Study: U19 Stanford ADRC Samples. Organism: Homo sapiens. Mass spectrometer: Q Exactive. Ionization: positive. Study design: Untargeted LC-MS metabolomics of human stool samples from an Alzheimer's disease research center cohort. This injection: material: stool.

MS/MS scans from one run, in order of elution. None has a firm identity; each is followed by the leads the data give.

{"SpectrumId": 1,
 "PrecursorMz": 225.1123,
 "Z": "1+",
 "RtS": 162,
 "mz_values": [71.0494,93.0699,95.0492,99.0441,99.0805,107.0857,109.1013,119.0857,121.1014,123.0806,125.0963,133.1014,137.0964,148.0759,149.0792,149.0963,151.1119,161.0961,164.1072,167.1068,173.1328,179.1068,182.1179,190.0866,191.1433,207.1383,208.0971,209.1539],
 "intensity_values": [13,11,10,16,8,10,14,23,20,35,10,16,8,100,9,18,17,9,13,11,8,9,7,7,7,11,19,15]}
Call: Ion formula C12H17O4+; adduct and structure open.
Fragment ions: 71.0494 C4H7O+ (C8H10O3 lost); 93.0699 C7H9+ (C5H8O4 lost); 95.0492 C6H7O+ (C6H10O3 lost); 99.0441 C5H7O2+ (C7H10O2 lost); 99.0805 C6H11O+ (C6H6O3 lost); 107.0857 C8H11+ (C4H6O4 lost); 109.1013 C8H13+ (C4H4O4 lost); 119.0857 C9H11+ (C3H6O4 lost); 121.1014 C9H13+ (C3H4O4 lost); 123.0806 C8H11O+ (C4H6O3 lost); 125.0963 C8H13O+ (C4H4O3 lost); 133.1014 C10H13+ (C2H4O4 lost); 137.0964 C9H13O+ (C3H4O3 lost); 149.0963 C10H13O+ (C2H4O3 lost); 151.1119 C10H15O+ (C2H2O3 lost); 161.0961 C11H13O+ (CH2O2 + H2O lost); 167.1068 C10H15O2+ (C2H2O2 lost); 179.1068 C11H15O2+ (CH2O2 lost)

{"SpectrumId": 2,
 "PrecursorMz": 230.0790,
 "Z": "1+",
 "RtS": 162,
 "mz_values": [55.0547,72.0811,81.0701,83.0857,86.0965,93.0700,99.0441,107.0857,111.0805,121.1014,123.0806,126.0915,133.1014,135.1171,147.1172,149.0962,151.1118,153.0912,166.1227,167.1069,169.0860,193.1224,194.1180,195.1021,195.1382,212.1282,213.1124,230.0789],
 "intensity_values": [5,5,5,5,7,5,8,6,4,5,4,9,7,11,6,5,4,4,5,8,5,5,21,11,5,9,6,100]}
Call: Best ion formula, uncertain: C11H13NNaO3+. This ion alone may not settle the call.
Fragment ions: 55.0547 C4H7+ (C7H6NNaO3 lost); 72.0811 C4H10N+ (C7H3NaO3 lost); 81.0701 C6H9+ (C5H4NNaO3 lost); 83.0857 C6H11+ (C5H2NNaO3 lost); 93.0700 C7H9+ (C4H4NNaO3 lost); 99.0441 C5H7O2+ (C6H6NNaO lost); 107.0857 C8H11+ (C3H2NNaO3 lost); 111.0805 C7H11O+ (C4H2NNaO2 lost); 121.1014 C9H13+ (C2NNaO3 lost); 123.0806 C8H11O+ (C3H2NNaO2 lost); 126.0915 C7H12NO+ (C4HNaO2 lost); 133.1014 C10H13+ (CNNaO3 lost); 149.0962 C10H13O+ (CNNaO2 lost); 153.0912 C9H13O2+ (C2NNaO lost); 230.0789 C11H13NNaO3+ precursor

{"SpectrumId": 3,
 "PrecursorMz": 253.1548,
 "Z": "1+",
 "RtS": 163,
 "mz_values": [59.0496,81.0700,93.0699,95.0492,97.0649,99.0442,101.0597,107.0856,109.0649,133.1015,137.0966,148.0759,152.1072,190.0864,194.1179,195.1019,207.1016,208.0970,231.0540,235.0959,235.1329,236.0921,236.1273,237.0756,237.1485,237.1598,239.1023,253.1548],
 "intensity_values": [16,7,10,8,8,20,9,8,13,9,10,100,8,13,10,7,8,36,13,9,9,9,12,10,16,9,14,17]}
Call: Ion C13H21N2O3+, likely [M+NH4]+ of C13H17NO3; structure open.
Fragment ions: 59.0496 C3H7O+ (C10H14N2O2 lost); 81.0700 C6H9+ (C7H12N2O3 lost); 93.0699 C7H9+ (C6H12N2O3 lost); 95.0492 C6H7O+ (C7H14N2O2 lost); 97.0649 C6H9O+ (C7H12N2O2 lost); 99.0442 C5H7O2+ (C8H14N2O lost); 101.0597 C5H9O2+ (C8H12N2O lost); 107.0856 C8H11+ (C5H10N2O3 lost); 109.0649 C7H9O+ (C6H12N2O2 lost); 133.1015 C10H13+ (C3H8N2O3 lost); 137.0966 C9H13O+ (C4H8N2O2 lost); 148.0759 C9H10NO+ (C4H11NO2 lost); 152.1072 C9H14NO+ (C4H7NO2 lost); 190.0864 C11H12NO2+ (C2H9NO lost); 194.1179 C11H16NO2+ (C2H5NO lost); 195.1019 C11H15O3+ (C2H6N2 lost); 207.1016 C12H15O3+ (CH6N2 lost); 208.0970 C11H14NO3+ (C2H7N lost); 253.1548 C13H21N2O3+ precursor

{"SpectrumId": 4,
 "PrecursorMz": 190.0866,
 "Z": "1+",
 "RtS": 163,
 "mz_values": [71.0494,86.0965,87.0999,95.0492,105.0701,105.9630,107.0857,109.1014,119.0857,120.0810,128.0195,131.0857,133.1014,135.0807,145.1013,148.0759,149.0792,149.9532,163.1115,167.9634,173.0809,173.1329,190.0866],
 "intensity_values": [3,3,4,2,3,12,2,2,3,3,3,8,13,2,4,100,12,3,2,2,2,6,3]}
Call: Best ion formula, uncertain: C11H12NO2+.
Fragment ions: 131.0857 C10H11+ (CHNO2 lost); 148.0759 C9H10NO+ (C2H2O lost); 190.0866 C11H12NO2+ precursor

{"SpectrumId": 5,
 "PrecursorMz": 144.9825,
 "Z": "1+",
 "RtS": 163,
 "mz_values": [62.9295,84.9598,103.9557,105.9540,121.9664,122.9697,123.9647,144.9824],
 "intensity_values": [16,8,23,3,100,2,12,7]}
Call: Likely inorganic or metal-containing ion.

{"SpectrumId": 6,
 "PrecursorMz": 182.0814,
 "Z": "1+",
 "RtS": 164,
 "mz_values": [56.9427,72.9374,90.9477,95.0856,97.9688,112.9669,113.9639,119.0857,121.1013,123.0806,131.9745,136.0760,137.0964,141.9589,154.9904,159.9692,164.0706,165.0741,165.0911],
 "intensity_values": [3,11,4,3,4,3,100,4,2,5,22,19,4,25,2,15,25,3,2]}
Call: Best ion formula, uncertain: C9H12NO3+. Some main peaks are unassigned, so the spectrum may be mixed.

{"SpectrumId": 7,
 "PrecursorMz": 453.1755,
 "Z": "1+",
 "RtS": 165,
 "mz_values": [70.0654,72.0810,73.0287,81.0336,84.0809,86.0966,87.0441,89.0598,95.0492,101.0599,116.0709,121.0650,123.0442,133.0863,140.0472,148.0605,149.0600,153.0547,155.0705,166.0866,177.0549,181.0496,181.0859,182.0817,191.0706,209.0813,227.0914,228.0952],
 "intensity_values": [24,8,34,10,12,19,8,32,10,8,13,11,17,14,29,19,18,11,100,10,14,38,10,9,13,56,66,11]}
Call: Possibly a dimer of the ion at 227.0914. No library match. Candidate ion formulas, none certain: C16H30N4O9P+ (score 0.19, explains 100%). Low-mass fragments fit 155.0705 C8H11O3+, 153.0547 C8H9O3+, 133.0863 C6H13O3+, 123.0442 C7H7O2+, 121.0650 C8H9O+, 116.0709 C5H10NO2+, 101.0599 C5H9O2+, 95.0492 C6H7O+, 89.0598 C4H9O2+, 87.0441 C4H7O2+, 86.0966 C5H12N+, 84.0809 C5H10N+, 81.0336 C5H5O+, 73.0287 C3H5O2+, 72.0810 C4H10N+, 70.0654 C4H8N+.

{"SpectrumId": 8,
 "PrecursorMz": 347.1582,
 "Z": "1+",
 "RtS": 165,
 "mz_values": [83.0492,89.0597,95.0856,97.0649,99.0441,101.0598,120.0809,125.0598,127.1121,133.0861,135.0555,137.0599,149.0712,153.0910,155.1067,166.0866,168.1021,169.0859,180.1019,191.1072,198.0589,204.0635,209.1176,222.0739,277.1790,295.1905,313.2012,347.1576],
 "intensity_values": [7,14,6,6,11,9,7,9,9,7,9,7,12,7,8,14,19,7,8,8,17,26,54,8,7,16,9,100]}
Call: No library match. Candidate ion formulas, none certain: C16H24N2NaO5+ (score 0.09, explains 84%). Low-mass fragments fit 155.1067 C9H15O2+, 133.0861 C6H13O3+, 127.1121 C8H15O+, 125.0598 C7H9O2+, 120.0809 C8H10N+, 101.0598 C5H9O2+, 99.0441 C5H7O2+, 97.0649 C6H9O+, 95.0856 C7H11+, 89.0597 C4H9O2+, 83.0492 C5H7O+.

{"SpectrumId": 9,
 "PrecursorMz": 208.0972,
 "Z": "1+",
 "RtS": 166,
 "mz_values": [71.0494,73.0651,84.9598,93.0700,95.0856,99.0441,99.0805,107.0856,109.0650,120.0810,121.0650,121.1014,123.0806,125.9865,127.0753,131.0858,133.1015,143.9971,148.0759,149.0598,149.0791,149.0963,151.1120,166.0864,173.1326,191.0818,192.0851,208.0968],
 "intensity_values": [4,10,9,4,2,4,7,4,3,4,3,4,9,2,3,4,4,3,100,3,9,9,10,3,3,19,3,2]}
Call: Best ion formula, uncertain: C11H14NO3+.
Fragment ions: 73.0651 C4H9O+ (C7H5NO2 lost); 99.0805 C6H11O+ (C5H3NO2 lost); 107.0856 C8H11+ (C3H3NO3 lost); 121.1014 C9H13+ (C2HNO3 lost); 123.0806 C8H11O+ (C3H3NO2 lost); 131.0858 C10H11+ (CH3NO3 lost); 133.1015 C10H13+ (CHNO3 lost); 148.0759 C9H10NO+ (C2H4O2 lost); 149.0963 C10H13O+ (CHNO2 lost); 208.0968 C11H14NO3+ precursor

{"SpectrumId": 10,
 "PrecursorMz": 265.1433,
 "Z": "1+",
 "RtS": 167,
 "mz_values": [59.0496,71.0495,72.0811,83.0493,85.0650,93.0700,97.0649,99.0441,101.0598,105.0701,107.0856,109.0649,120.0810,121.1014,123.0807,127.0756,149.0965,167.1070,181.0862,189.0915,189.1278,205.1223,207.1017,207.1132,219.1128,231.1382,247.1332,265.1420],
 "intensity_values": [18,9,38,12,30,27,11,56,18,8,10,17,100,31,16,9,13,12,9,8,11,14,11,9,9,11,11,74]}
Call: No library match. Formula: undetermined. Neutral losses: H2O to 247.1332, C2H4O2 to 205.1223. Low-mass fragments fit 149.0965 C10H13O+, 127.0756 C7H11O2+, 123.0807 C8H11O+, 121.1014 C9H13+, 120.0810 C8H10N+, 109.0649 C7H9O+, 107.0856 C8H11+, 105.0701 C8H9+, 101.0598 C5H9O2+, 99.0441 C5H7O2+, 97.0649 C6H9O+, 93.0700 C7H9+, 85.0650 C5H9O+, 83.0493 C5H7O+, 72.0811 C4H10N+, 71.0495 C4H7O+, 59.0496 C3H7O+.

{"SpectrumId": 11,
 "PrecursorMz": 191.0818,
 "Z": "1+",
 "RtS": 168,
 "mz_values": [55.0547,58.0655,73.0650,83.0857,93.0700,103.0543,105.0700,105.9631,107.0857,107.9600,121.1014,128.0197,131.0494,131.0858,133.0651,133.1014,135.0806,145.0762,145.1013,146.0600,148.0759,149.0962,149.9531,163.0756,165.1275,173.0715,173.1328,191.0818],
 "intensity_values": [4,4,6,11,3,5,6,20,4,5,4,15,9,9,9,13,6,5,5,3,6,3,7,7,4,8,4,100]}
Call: Best ion formula, uncertain: C10H11N2O2+. Possibly formed in the source.

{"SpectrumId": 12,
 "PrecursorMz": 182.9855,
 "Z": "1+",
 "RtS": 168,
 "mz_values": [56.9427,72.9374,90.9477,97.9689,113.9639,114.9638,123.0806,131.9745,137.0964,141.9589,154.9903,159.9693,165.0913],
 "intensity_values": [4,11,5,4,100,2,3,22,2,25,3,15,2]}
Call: Likely inorganic or metal-containing ion.

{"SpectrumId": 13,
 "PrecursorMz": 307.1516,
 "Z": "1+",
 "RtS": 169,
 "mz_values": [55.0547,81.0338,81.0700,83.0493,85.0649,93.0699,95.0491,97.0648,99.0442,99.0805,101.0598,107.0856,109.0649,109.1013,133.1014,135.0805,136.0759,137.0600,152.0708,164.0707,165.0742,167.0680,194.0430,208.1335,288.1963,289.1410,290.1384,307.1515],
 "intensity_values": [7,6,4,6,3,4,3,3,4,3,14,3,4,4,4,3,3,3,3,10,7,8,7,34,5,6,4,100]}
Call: Ion C15H24NaO5+, likely [M+Na]+ of C15H24O5; structure open.
Fragment ions: 55.0547 C4H7+; 81.0338 C5H5O+; 81.0700 C6H9+; 83.0493 C5H7O+; 85.0649 C5H9O+; 93.0699 C7H9+; 95.0491 C6H7O+; 97.0648 C6H9O+; 99.0442 C5H7O2+; 99.0805 C6H11O+; 101.0598 C5H9O2+; 107.0856 C8H11+; 109.0649 C7H9O+ (C8H15NaO4 lost); 109.1013 C8H13+ (C7H11NaO5 lost); 133.1014 C10H13+ (C5H11NaO5 lost); 135.0805 C9H11O+ (C6H13NaO4 lost); 137.0600 C8H9O2+ (C7H15NaO3 lost); 167.0680 C7H12NaO3+ (C8H12O2 lost); 289.1410 C15H22NaO4+ (H2O lost); 307.1515 C15H24NaO5+ precursor

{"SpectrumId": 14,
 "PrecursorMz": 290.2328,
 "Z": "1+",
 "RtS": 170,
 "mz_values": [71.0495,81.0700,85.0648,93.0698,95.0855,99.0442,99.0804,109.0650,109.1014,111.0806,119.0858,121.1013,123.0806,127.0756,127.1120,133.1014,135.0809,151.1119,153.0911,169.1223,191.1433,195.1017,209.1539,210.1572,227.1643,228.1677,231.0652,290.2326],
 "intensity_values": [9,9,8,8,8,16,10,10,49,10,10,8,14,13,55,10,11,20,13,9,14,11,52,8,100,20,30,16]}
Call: Ion C15H32NO4+, likely [M+NH4]+ of C15H28O4; structure open.
Fragment ions: 71.0495 C4H7O+; 81.0700 C6H9+; 85.0648 C5H9O+; 93.0698 C7H9+ (C8H23NO4 lost); 95.0855 C7H11+ (C8H21NO4 lost); 99.0442 C5H7O2+ (C10H25NO2 lost); 99.0804 C6H11O+ (C9H21NO3 lost); 109.0650 C7H9O+ (C8H23NO3 lost); 109.1014 C8H13+ (C7H19NO4 lost); 111.0806 C7H11O+ (C8H21NO3 lost); 119.0858 C9H11+ (C6H21NO4 lost); 121.1013 C9H13+ (C6H19NO4 lost); 123.0806 C8H11O+ (C7H21NO3 lost); 127.0756 C7H11O2+ (C8H21NO2 lost); 127.1120 C8H15O+ (C7H17NO3 lost); 133.1014 C10H13+ (C5H19NO4 lost); 135.0809 C9H11O+ (C6H21NO3 lost); 151.1119 C10H15O+ (C5H17NO3 lost); 153.0911 C9H13O2+ (C6H19NO2 lost); 191.1433 C13H19O+ (C2H13NO3 lost); 209.1539 C13H21O2+ (C2H11NO2 lost); 227.1643 C13H23O3+ (C2H9NO lost); 290.2326 C15H32NO4+ precursor

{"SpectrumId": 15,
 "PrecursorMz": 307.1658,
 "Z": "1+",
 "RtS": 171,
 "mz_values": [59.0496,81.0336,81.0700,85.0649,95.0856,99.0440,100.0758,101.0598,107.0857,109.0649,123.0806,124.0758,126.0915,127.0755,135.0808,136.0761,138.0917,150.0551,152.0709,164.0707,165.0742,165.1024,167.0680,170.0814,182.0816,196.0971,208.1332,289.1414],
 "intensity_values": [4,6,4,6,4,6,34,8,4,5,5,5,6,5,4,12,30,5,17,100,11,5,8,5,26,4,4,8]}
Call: Ion formula C16H23N2O4+; adduct and structure open. This scan alone may not settle the call.
Fragment ions: 59.0496 C3H7O+; 81.0336 C5H5O+; 81.0700 C6H9+; 85.0649 C5H9O+; 95.0856 C7H11+; 99.0440 C5H7O2+; 100.0758 C5H10NO+; 101.0598 C5H9O2+; 107.0857 C8H11+; 109.0649 C7H9O+ (C9H14N2O3 lost); 123.0806 C8H11O+ (C8H12N2O3 lost); 124.0758 C7H10NO+ (C9H13NO3 lost); 126.0915 C7H12NO+ (C9H11NO3 lost); 127.0755 C7H11O2+ (C9H12N2O2 lost); 135.0808 C9H11O+ (C7H12N2O3 lost); 136.0761 C8H10NO+ (C8H13NO3 lost); 138.0917 C8H12NO+ (C8H11NO3 lost); 150.0551 C8H8NO2+ (C8H15NO2 lost); 152.0709 C8H10NO2+ (C8H13NO2 lost); 164.0707 C9H10NO2+ (C7H13NO2 lost); 165.1024 C9H13N2O+ (C7H10O3 lost); 170.0814 C8H12NO3+ (C8H11NO lost); 182.0816 C9H12NO3+ (C7H11NO lost); 196.0971 C10H14NO3+ (C6H9NO lost); 208.1332 C12H18NO2+ (C4H5NO2 lost)

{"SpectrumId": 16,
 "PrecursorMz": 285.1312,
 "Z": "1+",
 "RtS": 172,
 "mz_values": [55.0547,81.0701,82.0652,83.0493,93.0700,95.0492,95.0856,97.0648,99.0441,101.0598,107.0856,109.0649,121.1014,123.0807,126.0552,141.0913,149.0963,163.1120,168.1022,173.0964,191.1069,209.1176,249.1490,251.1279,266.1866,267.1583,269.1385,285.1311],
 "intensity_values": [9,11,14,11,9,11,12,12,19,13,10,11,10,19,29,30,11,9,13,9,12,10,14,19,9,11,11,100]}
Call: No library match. Formula: undetermined. Low-mass fragments fit 149.0963 C10H13O+, 141.0913 C8H13O2+, 126.0552 C6H8NO2+, 123.0807 C8H11O+, 121.1014 C9H13+, 109.0649 C7H9O+, 107.0856 C8H11+, 101.0598 C5H9O2+, 99.0441 C5H7O2+, 97.0648 C6H9O+, 95.0856 C7H11+, 95.0492 C6H7O+, 93.0700 C7H9+, 83.0493 C5H7O+, 82.0652 C5H8N+, 81.0701 C6H9+, 55.0547 C4H7+.

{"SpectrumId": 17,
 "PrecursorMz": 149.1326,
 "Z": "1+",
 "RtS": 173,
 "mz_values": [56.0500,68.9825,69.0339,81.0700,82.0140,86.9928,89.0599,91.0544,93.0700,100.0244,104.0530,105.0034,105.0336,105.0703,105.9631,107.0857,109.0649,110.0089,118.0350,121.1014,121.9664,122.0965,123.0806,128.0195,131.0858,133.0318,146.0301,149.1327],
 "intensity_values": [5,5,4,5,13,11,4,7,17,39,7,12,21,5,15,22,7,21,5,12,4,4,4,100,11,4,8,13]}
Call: Best ion formula, uncertain: C11H17+. Possibly formed in the source. Some main peaks are unassigned, so the spectrum may be mixed.

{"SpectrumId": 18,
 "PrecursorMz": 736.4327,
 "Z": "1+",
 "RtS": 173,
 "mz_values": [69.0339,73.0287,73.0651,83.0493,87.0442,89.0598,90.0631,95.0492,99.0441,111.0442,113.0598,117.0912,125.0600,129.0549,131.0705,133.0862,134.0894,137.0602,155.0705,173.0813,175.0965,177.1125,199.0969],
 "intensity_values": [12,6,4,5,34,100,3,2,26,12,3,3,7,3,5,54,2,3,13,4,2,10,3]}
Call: Ion C32H66NO17+, likely [M+NH4]+ of C32H62O17; structure open.
Possible structures for C32H62O17 [M+NH4]+ (probability): OCCOCCOCCOCCOCCOCCOCCOC1COC2C(OCCOCCOCCOCCOCCOCCO)COC12 (in silico) 12%; none of these 88%
Fragment ions: 69.0339 C4H5O+; 73.0287 C3H5O2+; 73.0651 C4H9O+; 83.0493 C5H7O+; 87.0442 C4H7O2+; 89.0598 C4H9O2+; 99.0441 C5H7O2+; 111.0442 C6H7O2+; 125.0600 C7H9O2+; 131.0705 C6H11O3+; 133.0862 C6H13O3+; 155.0705 C8H11O3+; 173.0813 C8H13O4+; 177.1125 C8H17O4+

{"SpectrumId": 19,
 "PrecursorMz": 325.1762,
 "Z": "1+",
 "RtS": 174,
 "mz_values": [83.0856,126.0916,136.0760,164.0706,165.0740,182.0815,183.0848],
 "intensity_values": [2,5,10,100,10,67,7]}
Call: Best ion formula, uncertain: C16H25N2O5+. This ion alone may not settle the call.
Fragment ions: 126.0916 C7H12NO+ (C9H13NO4 lost); 136.0760 C8H10NO+ (C8H15NO4 lost); 164.0706 C9H10NO2+ (C7H15NO3 lost); 182.0815 C9H12NO3+ (C7H13NO2 lost)
